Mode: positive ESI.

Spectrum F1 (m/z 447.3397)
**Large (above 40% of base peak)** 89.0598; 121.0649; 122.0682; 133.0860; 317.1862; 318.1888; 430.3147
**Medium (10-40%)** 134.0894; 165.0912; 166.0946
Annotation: Fragments with one fitting formula: 165.0912 C10H13O2+, 133.0860 C6H13O3+, 121.0649 C8H9O+, 89.0598 C4H9O2+. Retention time: 10.5 min.

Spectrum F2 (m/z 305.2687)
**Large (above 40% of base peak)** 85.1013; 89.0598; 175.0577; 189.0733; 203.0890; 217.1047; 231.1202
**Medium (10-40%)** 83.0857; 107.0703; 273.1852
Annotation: C17H37O4+; most likely C17H36O4 as [M+H]+. No structure assigned. Retention time: 10.7 min.

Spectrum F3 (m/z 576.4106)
**Large (above 40% of base peak)** 89.0598 [C4H9O2+]; 133.0860 [C6H13O3+]; 277.2164 [C18H29O2+]
**Medium (10-40%)** 87.0442 [C4H7O2+]; 121.0648 [C8H9O+]; 147.0805 [C10H11O+]; 165.0911 [C10H13O2+]; 177.1124 [C8H17O4+]; 233.1901 [C16H25O+]; 559.3848 [C30H55O9+ loss of NH3]
Annotation: Tentatively Anapoe-X-114, CC(C)(C)CC(C)(C)c1ccc(OCCOCCOCCOCCOCCOCCOCCOCCO)cc1 (C30H54O9, [M+NH4]+). Retention time: 10.6 min.
Structure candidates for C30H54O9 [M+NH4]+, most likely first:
  Anapoe-X-114, CC(C)(C)CC(C)(C)c1ccc(OCCOCCOCCOCCOCCOCCOCCOCCO)cc1, p=53%
  CCCCCCCCc1ccc(OCCOCCOCCOCCOCCOCCOCCOCCO)cc1, p=11%
  something else, p=36%

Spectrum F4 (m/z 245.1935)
**Large (above 40% of base peak)** 77.0058; 83.0857; 97.1012
**Medium (10-40%)** 81.0701; 87.0264; 91.0212; 95.0855; 111.1169; 133.0682; 147.0838
Annotation: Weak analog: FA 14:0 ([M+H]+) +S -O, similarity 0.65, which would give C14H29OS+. Tentative formulas, best first: C14H29OS+ (92% of fragment height). Top candidate: [M+H]+ of C14H28OS. Under C14H29OS+: main product ions: 147.0838 C7H15OS+, 133.0682 C6H13OS+, 111.1169 C8H15+, 97.1012 C7H13+, 95.0855 C7H11+, 91.0212 C3H7OS+, 87.0264 C4H7S+, 83.0857 C6H11+, 81.0701 C6H9+, 77.0058 C2H5OS+. Retention time: 10.3 min.

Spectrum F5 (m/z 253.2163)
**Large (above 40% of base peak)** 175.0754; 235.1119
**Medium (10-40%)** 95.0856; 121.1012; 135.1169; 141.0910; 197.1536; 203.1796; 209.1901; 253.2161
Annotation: Ion formula probably C16H29O2+. Retention time: 9.8 min.

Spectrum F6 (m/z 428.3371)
**Large (above 40% of base peak)** 89.0598; 121.0649 [C8H9O+]; 271.1541 [C14H23O5+]; 325.3297; 428.3354 [C24H46NO5+ (precursor)]
**Medium (10-40%)** 93.0699 [C7H9+]; 133.0860; 165.0911 [C10H13O2+]; 219.1746 [C15H23O+]; 324.3261 [C21H42NO+]
Annotation: The ion is C24H46NO5+. Retention time: 10.6 min.

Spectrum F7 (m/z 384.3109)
**Large (above 40% of base peak)** 89.0598; 121.0649 [C8H9O+]; 122.0682; 165.0911 [C10H13O2+]; 272.1576
**Medium (10-40%)** 93.0700 [C7H9+]; 95.0856 [C7H11+]; 133.0862; 166.0947; 271.1538
Annotation: C22H42NO4+; most likely C22H38O4 as [M+NH4]+. No structure assigned. Retention time: 10.6 min.

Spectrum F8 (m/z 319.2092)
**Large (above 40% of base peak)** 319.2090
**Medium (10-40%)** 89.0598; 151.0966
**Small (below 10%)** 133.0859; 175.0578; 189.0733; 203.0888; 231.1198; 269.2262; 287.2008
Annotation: Fragments with one fitting formula: 151.0966 C6H15O4+, 89.0598 C4H9O2+. Retention time: 10.9 min.

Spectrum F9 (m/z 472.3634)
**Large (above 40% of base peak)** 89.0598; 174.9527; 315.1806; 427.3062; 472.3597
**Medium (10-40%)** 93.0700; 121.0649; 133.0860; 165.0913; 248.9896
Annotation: Tentative formulas, best first: C26H50NO6+ (83% of fragment height). Under C26H50NO6+: main product ions: 427.3062 C24H43O6+, 315.1806 C16H27O6+, 165.0913 C10H13O2+, 121.0649 C8H9O+, 93.0700 C7H9+. Precursor loses C2H7N to 427.3062. Retention time: 10.6 min.

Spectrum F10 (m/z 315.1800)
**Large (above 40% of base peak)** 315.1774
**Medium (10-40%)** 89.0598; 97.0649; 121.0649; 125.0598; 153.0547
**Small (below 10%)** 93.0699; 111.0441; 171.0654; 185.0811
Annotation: Tentative formulas, best first: C16H27O6+ (88% of fragment height). Under C16H27O6+: fragment formulas: 185.0811 C9H13O4+, 171.0654 C8H11O4+, 153.0547 C8H9O3+, 125.0598 C7H9O2+, 121.0649 C8H9O+, 111.0441 C6H7O2+, 97.0649 C6H9O+, 93.0699 C7H9+, 89.0598 C4H9O2+. Retention time: 10.5 min.

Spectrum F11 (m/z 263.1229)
**Large (above 40% of base peak)** 81.0701 [C6H9+]; 95.0856 [C7H11+]; 107.0856 [C8H11+]; 121.1012 [C9H13+]; 177.1638 [C13H21+ loss of H3ClOS]; 227.1465 [C13H23OS+ loss of HCl]; 263.1229 [C13H24ClOS+ (precursor)]
**Medium (10-40%)** 93.0699 [C7H9+]; 109.1012 [C8H13+]; 117.0369 [C5H9OS+]
Annotation: Ion formula probably C13H24ClOS+. Retention time: 8.9 min.

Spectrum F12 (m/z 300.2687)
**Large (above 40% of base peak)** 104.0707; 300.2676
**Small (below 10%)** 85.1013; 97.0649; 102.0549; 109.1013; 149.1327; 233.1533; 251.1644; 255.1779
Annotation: Fragments with one fitting formula: 85.1013 C6H13+. Retention time: 9.9 min.

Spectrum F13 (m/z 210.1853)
**Large (above 40% of base peak)** 128.1070 [C7H14NO+ loss of C6H10]; 210.1853 [C13H24NO+ (precursor)]
**Medium (10-40%)** 83.0856 [C6H11+]
Annotation: C13H24NO+; most likely C13H23NO as [M+H]+. No structure assigned. Retention time: 9.8 min.
Structure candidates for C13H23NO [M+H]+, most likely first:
  N,N-dicyclohexylformamide, O=CN(C1CCCCC1)C1CCCCC1, p=40%
  N-cyclohexylcyclohexanecarboxamide, O=C(NC1CCCCC1)C1CCCCC1, p=7%
  something else, p=53%

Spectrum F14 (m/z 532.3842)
**Large (above 40% of base peak)** 89.0598; 121.0648 [C8H9O+]; 133.0859; 277.2163 [C18H29O2+ (piece *CCOCCOc1ccc(C(C)(C)CC(C)(C)C)cc1)]
**Medium (10-40%)** 147.0804 [C10H11O+]; 165.0911 [C10H13O2+]; 177.1123; 233.1901 [C16H25O+ (piece *CCOc1ccc(C(C)(C)CC(C)(C)C)cc1)]; 403.2327 [C20H35O8+ (piece *c1ccc(OCCOCCOCCOCCOCCOCCOCCO)cc1)]; 515.3579 [C28H51O8+ loss of NH3]
Annotation: Likely CC(C)(C)CC(C)(C)c1ccc(OCCOCCOCCOCCOCCOCCOCCO)cc1 (C28H50O8, [M+NH4]+). Retention time: 10.6 min.
Structure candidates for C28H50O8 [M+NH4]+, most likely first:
  CC(C)(C)CC(C)(C)c1ccc(OCCOCCOCCOCCOCCOCCOCCO)cc1, p=74%
  something else, p=26%

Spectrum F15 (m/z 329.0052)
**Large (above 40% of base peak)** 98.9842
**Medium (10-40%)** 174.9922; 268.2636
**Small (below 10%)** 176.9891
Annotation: Ion formula probably C9H19Cl3O4P+. The selected precursor is its M+2 isotope peak. Retention time: 9.5 min.

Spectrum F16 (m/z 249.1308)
**Large (above 40% of base peak)** 147.1168 [C11H15+]; 163.1481 [C12H19+ loss of C3H2OS]; 189.1637 [C14H21+ loss of COS]; 203.1795; 221.1901; 249.1306 [C15H21OS+ (precursor)]
**Medium (10-40%)** 133.1012 [C10H13+]; 161.1325 [C12H17+ loss of C3H4OS]; 175.0577 [C11H11S+ loss of C4H10O]; 177.1637 [C13H21+ loss of C2OS]
Annotation: Ion formula probably C15H21OS+. A better scan would help confirm this. Retention time: 9.1 min.

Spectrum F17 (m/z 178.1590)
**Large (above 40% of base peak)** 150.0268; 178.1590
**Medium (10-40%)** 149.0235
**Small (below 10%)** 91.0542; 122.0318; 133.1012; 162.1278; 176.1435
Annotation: The ion is C12H20N+. Retention time: 9.2 min.

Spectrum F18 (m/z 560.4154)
**Large (above 40% of base peak)** 89.0598; 133.0860; 403.2330 [C20H35O8+]; 515.3580 [C28H51O8+ loss of C2H7N]; 560.4162 [C30H58NO8+ (precursor)]
**Medium (10-40%)** 121.0648 [C8H9O+]; 165.0912 [C10H13O2+]; 177.1124; 233.1903 [C16H25O+]; 277.2164 [C18H29O2+]
Annotation: Tentatively CCOCCOCCOCCOCCOCCOCCOCCOc1ccc(C(C)(C)CC(C)(C)C)cc1 (C30H54O8, [M+NH4]+). Likely class: Benzene and substituted derivatives. Retention time: 10.5 min.
Structure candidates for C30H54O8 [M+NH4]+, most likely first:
  CCOCCOCCOCCOCCOCCOCCOCCOc1ccc(C(C)(C)CC(C)(C)C)cc1, p=54%
  something else, p=46%

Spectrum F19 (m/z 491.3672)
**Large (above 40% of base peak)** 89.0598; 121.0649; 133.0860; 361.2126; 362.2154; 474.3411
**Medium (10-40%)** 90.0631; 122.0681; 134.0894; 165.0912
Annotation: Precursor loses NH3 to 474.3411. Fragments with one fitting formula: 165.0912 C10H13O2+, 133.0860 C6H13O3+, 121.0649 C8H9O+, 89.0598 C4H9O2+. Retention time: 10.5 min.

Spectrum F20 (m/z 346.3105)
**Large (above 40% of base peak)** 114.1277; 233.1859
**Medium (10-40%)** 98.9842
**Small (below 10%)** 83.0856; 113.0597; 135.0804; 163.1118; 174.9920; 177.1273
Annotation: C23H40NO+; most likely C23H39NO as [M+H]+. No structure assigned. Retention time: 9.5 min.

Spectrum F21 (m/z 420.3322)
**Large (above 40% of base peak)** 135.1169 [C10H15+]; 151.0966 [C6H15O4+]
**Medium (10-40%)** 83.0857 [C6H11+]; 89.0598; 95.0856 [C7H11+]; 107.0856 [C8H11+]; 121.1012 [C9H13+]; 133.0860; 191.1795 [C14H23+]; 195.1228 [C8H19O5+]
Annotation: C22H46NO6+; most likely C22H42O6 as [M+NH4]+. No structure assigned. Retention time: 9.9 min.

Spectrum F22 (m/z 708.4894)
**Large (above 40% of base peak)** 89.0598 [C4H9O2+]; 133.0860 [C6H13O3+]
**Medium (10-40%)** 87.0442 [C4H7O2+]; 121.0648 [C8H9O+]; 147.0805 [C10H11O+]; 165.0912 [C10H13O2+]; 177.1125 [C8H17O4+]; 233.1902 [C16H25O+]; 277.2165 [C18H29O2+]
**Small (below 10%)** 131.0704 [C6H11O3+]
Annotation: Tentatively Octoxynol-11, CC(C)(C)CC(C)(C)c1ccc(OCCOCCOCCOCCOCCOCCOCCOCCOCCOCCOCCO)cc1 (C36H66O12, [M+NH4]+). Retention time: 10.4 min.
Structure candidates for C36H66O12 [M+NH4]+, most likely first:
  Octoxynol-11, CC(C)(C)CC(C)(C)c1ccc(OCCOCCOCCOCCOCCOCCOCCOCCOCCOCCOCCO)cc1, p=58%
  CCCCCCCCc1ccc(OCCOCCOCCOCCOCCOCCOCCOCCOCCOCCOCCO)cc1, p=8%
  something else, p=34%

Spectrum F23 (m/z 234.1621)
**Large (above 40% of base peak)** 234.1624 [C12H25ClNO+ (precursor)]
**Medium (10-40%)** 81.0701 [C6H9+]; 83.0857 [C6H11+]; 97.1012 [C7H13+]; 100.0757 [C5H10NO+]; 107.0856 [C8H11+]; 114.0914 [C6H12NO+]; 163.1482; 181.1587; 198.1853 [C12H24NO+ loss of HCl]
Annotation: Ion formula probably C12H25ClNO+. Retention time: 9.9 min.

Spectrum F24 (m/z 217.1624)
**Large (above 40% of base peak)** 217.1621 [C12H25OS+ (precursor)]
**Medium (10-40%)** 77.0058 [C2H5OS+]; 83.0857 [C6H11+]; 85.1013 [C6H13+]; 91.0212 [C3H7OS+]; 97.1012 [C7H13+]; 105.0370 [C4H9OS+]; 111.1169 [C8H15+]; 199.1119
**Small (below 10%)** 157.1013
Annotation: C12H25OS+; most likely C12H24OS as [M+H]+. No structure assigned. A better scan would help confirm this. Retention time: 8.9 min.

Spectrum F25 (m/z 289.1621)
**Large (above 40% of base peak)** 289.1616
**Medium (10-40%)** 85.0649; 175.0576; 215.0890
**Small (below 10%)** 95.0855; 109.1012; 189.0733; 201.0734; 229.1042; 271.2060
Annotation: Tentative formulas, best first: C18H25OS+ (83% of fragment height); C12H26NaO6+ (70% of fragment height). Fragments with one fitting formula: 109.1012 C8H13+, 95.0855 C7H11+, 85.0649 C5H9O+. Retention time: 10.3 min.

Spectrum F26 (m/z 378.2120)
**Large (above 40% of base peak)** 137.0598 [C8H9O2+]; 201.1122 [C10H17O4+]
**Medium (10-40%)** 109.0285 [C6H5O2+]; 109.0649 [C7H9O+]; 111.0441 [C6H7O2+]; 135.0441 [C8H7O2+]; 163.0755 [C10H11O2+]; 181.0861 [C10H13O3+]; 225.1120
**Small (below 10%)** 143.0704 [C7H11O3+]
Annotation: C17H32NO8+; most likely C17H28O8 as [M+NH4]+. No structure assigned. A better scan would help confirm this. Retention time: 9.3 min.

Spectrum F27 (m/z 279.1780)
**Large (above 40% of base peak)** 279.1772 [C17H27OS+ (precursor)]
**Medium (10-40%)** 163.0577 [C10H11S+]; 177.0735 [C11H13S+]; 191.0890 [C12H15S+ loss of C5H12O]; 247.1695
**Small (below 10%)** 149.0420 [C9H9S+]; 159.1169 [C12H15+]; 205.1048 [C13H17S+ loss of C4H10O]; 219.1382; 219.1740 [C15H23O+ loss of C2H4S]
Annotation: Ion formula probably C17H27OS+. Retention time: 10.4 min.

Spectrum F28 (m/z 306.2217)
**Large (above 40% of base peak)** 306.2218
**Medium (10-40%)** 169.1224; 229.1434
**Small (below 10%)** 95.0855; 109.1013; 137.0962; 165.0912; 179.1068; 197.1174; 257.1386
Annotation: Fragments with one fitting formula: 109.1013 C8H13+, 95.0855 C7H11+. Retention time: 9.0 min.

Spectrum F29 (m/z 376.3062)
**Large (above 40% of base peak)** 135.1166 [C10H15+]; 151.0964 [C6H15O4+]
**Medium (10-40%)** 89.0597; 93.0698 [C7H9+]; 95.0854 [C7H11+]; 107.0854 [C8H11+]; 109.1011 [C8H13+]; 121.1010 [C9H13+]; 153.1272 [C10H17O+]; 191.1792 [C14H23+]
Annotation: C20H42NO5+; most likely C20H38O5 as [M+NH4]+. No structure assigned. Retention time: 9.7 min.

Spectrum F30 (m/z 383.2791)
**Large (above 40% of base peak)** 89.0598; 121.0648 [C8H9O+]; 165.0911 [C10H13O2+]; 271.1541 [C14H23O5+ (piece *c1ccc(OCCOCCOCCOCCO)cc1)]
**Medium (10-40%)** 93.0699 [C7H9+]; 133.0860; 233.1902 [C16H25O+ (piece *CCOc1ccc(C(C)(C)CC(C)(C)C)cc1)]; 267.1202; 277.2165 [C18H29O2+ (piece *CCOCCOc1ccc(C(C)(C)CC(C)(C)C)cc1)]; 327.1415
Annotation: Likely Triton X-45(n=4), CC(C)(C)CC(C)(C)c1ccc(OCCOCCOCCOCCO)cc1 (C22H38O5, [M+H]+). Retention time: 10.6 min.
Structure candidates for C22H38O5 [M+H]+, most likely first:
  Triton X-45(n=4), CC(C)(C)CC(C)(C)c1ccc(OCCOCCOCCOCCO)cc1, p=73%
  something else, p=27%

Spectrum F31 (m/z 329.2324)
**Large (above 40% of base peak)** 139.0754 [C8H11O2+]; 167.0703 [C9H11O3+]
**Medium (10-40%)** 199.0965 [C10H15O4+]
**Small (below 10%)** 93.0699 [C7H9+]; 95.0856; 111.0805 [C7H11O+]; 121.0648 [C8H9O+]; 153.0911 [C9H13O2+]; 185.0809 [C9H13O4+]
Annotation: C18H33O5+; most likely C18H32O5 as [M+H]+. No structure assigned. Retention time: 10.7 min.

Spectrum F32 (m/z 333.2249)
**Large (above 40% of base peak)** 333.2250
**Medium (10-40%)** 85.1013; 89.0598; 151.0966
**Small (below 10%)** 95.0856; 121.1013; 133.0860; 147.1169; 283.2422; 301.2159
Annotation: Fragments with one fitting formula: 151.0966 C6H15O4+, 147.1169 C11H15+, 133.0860 C6H13O3+, 121.1013 C9H13+, 95.0856 C7H11+, 89.0598 C4H9O2+, 85.1013 C6H13+. Retention time: 11.0 min.

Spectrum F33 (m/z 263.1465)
**Large (above 40% of base peak)** 263.1462 [C16H23OS+ (precursor)]
**Medium (10-40%)** 89.0598; 175.0577 [C11H11S+ loss of C5H12O]; 189.0733 [C12H13S+ loss of C4H10O]; 203.0890 [C13H15S+ loss of C3H8O]
**Small (below 10%)** 83.0856 [C6H11+]; 161.0420 [C10H9S+]; 163.0576 [C10H11S+]; 177.0733 [C11H13S+ loss of C5H10O]; 217.1046 [C14H17S+ loss of C2H6O]
Annotation: C16H23OS+; most likely C16H22OS as [M+H]+. No structure assigned. Retention time: 9.7 min.
Structure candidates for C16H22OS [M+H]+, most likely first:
  CC1(C)CCCC2(C)c3ccccc3S(=O)CC12 (in silico), p=11%
  something else, p=89%

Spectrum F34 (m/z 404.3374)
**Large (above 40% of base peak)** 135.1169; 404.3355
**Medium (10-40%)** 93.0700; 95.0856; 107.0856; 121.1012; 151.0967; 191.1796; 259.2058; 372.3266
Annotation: Fragments with one fitting formula: 151.0967 C6H15O4+, 135.1169 C10H15+, 121.1012 C9H13+, 107.0856 C8H11+, 95.0856 C7H11+, 93.0700 C7H9+. Retention time: 9.8 min.

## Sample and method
Source given for the study: environmental samples
Mass spectrometer: Q Exactive
Study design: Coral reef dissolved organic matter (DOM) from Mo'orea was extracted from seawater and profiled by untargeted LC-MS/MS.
Method: Q Exactive LC-MS/MS, PPL extract
Setting: coral reef, Mo'orea
Material: seawater DOM (PPL extract)
Project: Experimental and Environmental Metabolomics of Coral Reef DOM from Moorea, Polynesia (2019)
